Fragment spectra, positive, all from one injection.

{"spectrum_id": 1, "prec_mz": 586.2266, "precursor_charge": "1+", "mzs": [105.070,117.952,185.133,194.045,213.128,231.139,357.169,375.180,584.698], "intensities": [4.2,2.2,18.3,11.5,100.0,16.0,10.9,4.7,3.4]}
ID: Formula candidates: C28H37NNaO11+, score 0.18; C30H36NO11+, score 0.15. Eluted at 4.1 min.

{"spectrum_id": 2, "prec_mz": 275.2001, "precursor_charge": "1+", "mzs": [81.070,91.054,93.070,95.085,105.070,113.060,119.085,133.101,147.117,275.200], "intensities": [10.8,9.6,7.6,11.3,38.0,8.9,18.8,41.6,33.5,100.0], "assignment": ["C6H9+","C7H7+","C7H9+","C7H11+","C8H9+","C6H9O2+","C9H11+","C10H13+","C11H15+","C18H27O2+ precursor"]}
ID: Ion formula C18H27O2+; adduct and structure open. A better scan would help confirm this. Estimated probability 0.94. Eluted at 4.1 min.

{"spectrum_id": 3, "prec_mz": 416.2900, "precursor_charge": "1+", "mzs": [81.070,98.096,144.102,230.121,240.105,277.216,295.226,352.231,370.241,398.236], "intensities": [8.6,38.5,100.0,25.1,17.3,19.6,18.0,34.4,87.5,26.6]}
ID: Small ions: 144.102 C7H14NO2+, 98.096 C6H12N+, 81.070 C6H9+. Eluted at 4.0 min.

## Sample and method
Source: Zea mays, Bacillus subtilis
Instrument: Q-Exactive
Preparation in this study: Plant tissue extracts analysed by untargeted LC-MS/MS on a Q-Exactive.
Time: time point T3
Material: seed
Data set: Corn Time Laps II
Repository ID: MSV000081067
